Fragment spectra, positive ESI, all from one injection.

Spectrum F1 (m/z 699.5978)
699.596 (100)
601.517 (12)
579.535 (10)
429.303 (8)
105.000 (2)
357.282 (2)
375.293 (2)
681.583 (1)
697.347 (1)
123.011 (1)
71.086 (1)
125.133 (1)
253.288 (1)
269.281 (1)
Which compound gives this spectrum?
Reads as inorganic or metal-containing ion. Estimated probability 0.80. RT 541 s.

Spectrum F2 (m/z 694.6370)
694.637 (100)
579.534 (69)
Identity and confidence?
Tentative composition C43H84NO5+. Estimated probability 0.70. RT 566 s.
Peak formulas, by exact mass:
- 579.534 C37H71O4+ (C6H13NO lost)
- 694.637 precursor

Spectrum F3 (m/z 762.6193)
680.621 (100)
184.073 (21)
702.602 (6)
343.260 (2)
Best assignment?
Tentative composition C44H85NNaO7+. This ion alone may not settle the call. Estimated probability 0.53. RT 558 s.
Peak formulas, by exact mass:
- 680.621 C42H82NO5+ (C2H3NaO2 lost)

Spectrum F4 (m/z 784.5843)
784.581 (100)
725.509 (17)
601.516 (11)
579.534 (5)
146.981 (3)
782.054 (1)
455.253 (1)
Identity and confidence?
Tentative composition C42H84NNaO8P+. Likely class: Glycerophospholipids. Estimated probability 0.63. RT 449 s.
Peak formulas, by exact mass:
- 146.981 C2H5NaO4P+
- 725.509 C39H75NaO8P+ (C3H9N lost)
- 784.581 precursor

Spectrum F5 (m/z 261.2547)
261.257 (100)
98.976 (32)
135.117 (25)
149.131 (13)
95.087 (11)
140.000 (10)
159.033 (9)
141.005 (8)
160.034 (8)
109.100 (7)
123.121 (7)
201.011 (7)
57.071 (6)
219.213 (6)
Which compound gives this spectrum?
Small ions: 57.071 C4H9+. Formula: undetermined. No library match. RT 666 s.

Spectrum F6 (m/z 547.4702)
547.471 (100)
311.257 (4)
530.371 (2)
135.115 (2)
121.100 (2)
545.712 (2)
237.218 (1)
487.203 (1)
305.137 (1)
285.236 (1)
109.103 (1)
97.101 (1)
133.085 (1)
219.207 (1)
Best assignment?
Tentative composition C35H63O4+. RT 600 s.

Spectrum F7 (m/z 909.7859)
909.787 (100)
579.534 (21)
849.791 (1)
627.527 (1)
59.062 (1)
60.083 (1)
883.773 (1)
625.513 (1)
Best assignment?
Tentative composition C57H106NaO6+. RT 651 s.

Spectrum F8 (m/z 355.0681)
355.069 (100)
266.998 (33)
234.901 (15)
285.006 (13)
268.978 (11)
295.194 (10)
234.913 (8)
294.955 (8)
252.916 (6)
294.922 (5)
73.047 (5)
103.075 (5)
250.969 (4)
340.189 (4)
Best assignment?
Reads as siloxane background ion. A better scan would help confirm this. Estimated probability 0.93. RT 517 s.

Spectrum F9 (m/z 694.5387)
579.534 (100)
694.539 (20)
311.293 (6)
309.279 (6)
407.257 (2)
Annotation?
The ion is C37H77NO8P+. RT 449 s.

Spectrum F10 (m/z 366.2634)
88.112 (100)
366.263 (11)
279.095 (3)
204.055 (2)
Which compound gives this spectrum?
Tentative composition C21H36NO4+. A better scan would help confirm this. Estimated probability 0.69. RT 469 s.
Peak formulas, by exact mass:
- 88.112 C5H14N+
- 366.263 precursor

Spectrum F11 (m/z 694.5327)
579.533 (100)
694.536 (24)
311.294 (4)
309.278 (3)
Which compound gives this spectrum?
Tentative composition C37H77NO8P+. RT 726 s.

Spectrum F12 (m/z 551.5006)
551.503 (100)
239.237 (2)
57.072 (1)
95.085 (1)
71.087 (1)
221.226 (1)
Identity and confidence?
Tentative composition C35H67O4+. RT 603 s.
Peak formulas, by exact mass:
- 95.085 C7H11+
- 221.226 C16H29+
- 239.237 C16H31O+
- 551.503 precursor

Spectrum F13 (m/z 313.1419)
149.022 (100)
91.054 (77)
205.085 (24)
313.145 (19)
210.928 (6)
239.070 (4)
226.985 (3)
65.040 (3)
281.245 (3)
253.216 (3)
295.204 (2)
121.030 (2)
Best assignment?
[M+H]+ of C19H20O4; probably Benzyl butyl phthalate, CCCCOC(=O)c1ccccc1C(=O)OCc1ccccc1 or a near isomer. Likely class: Benzene and substituted derivatives. Estimated probability 0.80. RT 573 s.
Peak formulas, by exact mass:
- 91.054 C7H7+
- 149.022 C8H5O3+ (C11H16O lost)
- 205.085 C12H13O3+ (C7H8O lost)
- 239.070 C15H11O3+ (C4H10O lost)
- 313.145 precursor
Candidates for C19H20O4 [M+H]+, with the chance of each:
- Benzyl butyl phthalate, CCCCOC(=O)c1ccccc1C(=O)OCc1ccccc1 (0.45)
- none of these (0.55)

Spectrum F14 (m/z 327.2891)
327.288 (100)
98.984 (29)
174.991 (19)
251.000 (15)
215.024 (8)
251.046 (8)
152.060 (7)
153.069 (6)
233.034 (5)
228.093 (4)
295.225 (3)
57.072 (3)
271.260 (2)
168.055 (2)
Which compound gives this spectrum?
Formula: undetermined. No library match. RT 505 s.

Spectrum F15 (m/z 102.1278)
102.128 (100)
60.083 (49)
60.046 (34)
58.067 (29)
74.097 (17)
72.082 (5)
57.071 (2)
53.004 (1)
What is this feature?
Tentative composition C6H16N+. RT 665 s.

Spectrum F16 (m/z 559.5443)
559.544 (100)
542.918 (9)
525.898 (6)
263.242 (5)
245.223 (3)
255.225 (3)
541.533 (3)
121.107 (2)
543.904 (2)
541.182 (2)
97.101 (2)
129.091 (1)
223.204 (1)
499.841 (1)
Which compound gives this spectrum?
Mass differences fit H2O to 541.533. Small ions: 97.101 C7H13+. Formula: undetermined. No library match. RT 589 s.

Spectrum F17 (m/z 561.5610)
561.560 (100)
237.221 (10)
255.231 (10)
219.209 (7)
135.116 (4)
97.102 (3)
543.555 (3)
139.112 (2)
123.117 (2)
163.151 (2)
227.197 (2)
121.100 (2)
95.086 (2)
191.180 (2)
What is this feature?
Likely formula C38H72O2 ([M+H]+, ion C38H73O2+). Likely class: Fatty Acyls. Estimated probability 0.77. RT 603 s.
Peak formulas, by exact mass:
- 95.086 C7H11+
- 97.102 C7H13+
- 121.100 C9H13+
- 123.117 C9H15+
- 135.116 C10H15+
- 139.112 C9H15O+
- 191.180 C14H23+
- 219.209 C16H27+
- 237.221 C16H29O+
- 255.231 C16H31O2+
- 561.560 precursor
Candidates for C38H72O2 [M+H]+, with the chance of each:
- [(Z)-docos-13-enyl] (Z)-hexadec-9-enoate, CCCCCCC=CCCCCCCCC(=O)OCCCCCCCCCCCCC=CCCCCCCCC (0.37)
- none of these (0.63)

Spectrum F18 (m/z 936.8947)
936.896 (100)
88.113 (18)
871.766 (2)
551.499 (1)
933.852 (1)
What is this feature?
Tentative composition C59H118NO6+. Likely class: Glycerolipids. Estimated probability 0.84. RT 656 s.

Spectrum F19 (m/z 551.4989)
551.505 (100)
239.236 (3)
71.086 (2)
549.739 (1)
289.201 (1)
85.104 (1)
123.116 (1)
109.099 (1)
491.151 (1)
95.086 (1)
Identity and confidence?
Small ions: 95.086 C7H11+, 71.086 C5H11+. Formula: undetermined. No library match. RT 667 s.

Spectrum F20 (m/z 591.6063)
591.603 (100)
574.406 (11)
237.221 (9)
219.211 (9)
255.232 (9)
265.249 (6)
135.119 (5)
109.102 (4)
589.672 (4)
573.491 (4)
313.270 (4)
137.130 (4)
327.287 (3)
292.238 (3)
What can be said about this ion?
The ion is C40H79O2+. A better scan would help confirm this. RT 645 s.

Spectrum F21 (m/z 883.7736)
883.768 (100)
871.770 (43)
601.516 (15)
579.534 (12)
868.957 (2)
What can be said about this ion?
Tentative composition C55H104NaO6+. RT 651 s.

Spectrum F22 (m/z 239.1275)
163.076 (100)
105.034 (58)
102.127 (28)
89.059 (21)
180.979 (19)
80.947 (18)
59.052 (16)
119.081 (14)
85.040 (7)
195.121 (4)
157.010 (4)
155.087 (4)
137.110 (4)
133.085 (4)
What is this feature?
Small ions: 102.127 C6H16N+, 89.059 C4H9O2+. Commonly read as 89.059 (polyethylene glycol unit), though other structures fit. Formula: undetermined. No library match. RT 568 s.

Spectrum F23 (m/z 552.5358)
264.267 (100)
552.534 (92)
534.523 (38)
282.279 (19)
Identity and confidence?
Likely the lipid Cer 35:1;O2 (C35H69NO3, [M+H]+). Estimated probability 0.76. RT 470 s.
Peak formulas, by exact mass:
- 264.267 C18H34N+
- 282.279 C18H36NO+
- 534.523 C35H68NO2+ (H2O lost)
- 552.534 precursor

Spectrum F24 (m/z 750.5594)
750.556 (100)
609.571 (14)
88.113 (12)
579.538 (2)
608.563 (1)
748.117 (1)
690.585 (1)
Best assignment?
Small ions: 88.113 C5H14N+. Candidate ion formulas, none certain: C40H81NO9P+ (93% of fragment height). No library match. RT 468 s.

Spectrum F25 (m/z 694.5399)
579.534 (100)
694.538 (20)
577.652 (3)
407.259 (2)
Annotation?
Tentative composition C37H77NO8P+. RT 593 s.

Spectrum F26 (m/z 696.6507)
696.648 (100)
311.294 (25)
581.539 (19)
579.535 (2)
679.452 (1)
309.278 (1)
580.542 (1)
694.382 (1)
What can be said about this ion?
Tentatively 2-hydroxyethyl-methyl-bis(2-octadecanoyloxyethyl)azanium, CCCCCCCCCCCCCCCCCC(=O)OCC[N+](C)(CCO)CCOC(=O)CCCCCCCCCCCCCCCCC or a related isomer (C43H86NO5, [M]+). Estimated probability 0.51. RT 472 s.
Peak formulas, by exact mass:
- 311.294 C20H39O2+
- 579.535 C37H71O4+ (C6H15NO lost)
- 696.648 precursor
Candidates, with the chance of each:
- 2-hydroxyethyl-methyl-bis(2-octadecanoyloxyethyl)azanium, CCCCCCCCCCCCCCCCCC(=O)OCC[N+](C)(CCO)CCOC(=O)CCCCCCCCCCCCCCCCC as [M]+ (0.41)
- CCCCCCCCCCCCCCCCCC(=O)OCCN(CCCO)CCOC(=O)CCCCCCCCCCCCCCCCC as [M+H]+ (0.07)
- none of these (0.52)

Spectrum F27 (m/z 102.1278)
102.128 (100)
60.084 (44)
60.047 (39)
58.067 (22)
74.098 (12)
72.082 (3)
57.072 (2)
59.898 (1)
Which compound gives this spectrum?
Tentative composition C6H16N+. RT 567 s.

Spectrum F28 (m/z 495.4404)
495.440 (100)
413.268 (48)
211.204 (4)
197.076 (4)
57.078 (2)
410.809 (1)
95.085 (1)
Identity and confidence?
Tentative composition C31H59O4+. May be an in-source fragment. RT 593 s.

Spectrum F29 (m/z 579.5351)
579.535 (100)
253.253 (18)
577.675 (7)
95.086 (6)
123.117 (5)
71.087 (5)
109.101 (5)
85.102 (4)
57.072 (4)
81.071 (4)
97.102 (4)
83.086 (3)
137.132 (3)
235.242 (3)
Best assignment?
Tentative composition C37H71O4+. RT 652 s.
Peak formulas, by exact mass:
- 81.071 C6H9+
- 83.086 C6H11+
- 85.102 C6H13+
- 95.086 C7H11+
- 97.102 C7H13+
- 109.101 C8H13+
- 123.117 C9H15+
- 137.132 C10H17+
- 235.242 C17H31+
- 253.253 C17H33O+
- 579.535 precursor

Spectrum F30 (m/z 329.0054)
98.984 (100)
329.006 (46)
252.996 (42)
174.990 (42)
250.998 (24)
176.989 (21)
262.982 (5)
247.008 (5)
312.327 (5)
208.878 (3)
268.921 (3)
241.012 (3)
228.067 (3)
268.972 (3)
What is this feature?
Formula: undetermined. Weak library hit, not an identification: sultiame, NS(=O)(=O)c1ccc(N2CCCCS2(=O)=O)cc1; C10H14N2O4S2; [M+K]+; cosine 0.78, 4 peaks. RT 477 s.

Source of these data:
Run details: method: QTOF positive mode; run type: standard; material: lipid standards
Study: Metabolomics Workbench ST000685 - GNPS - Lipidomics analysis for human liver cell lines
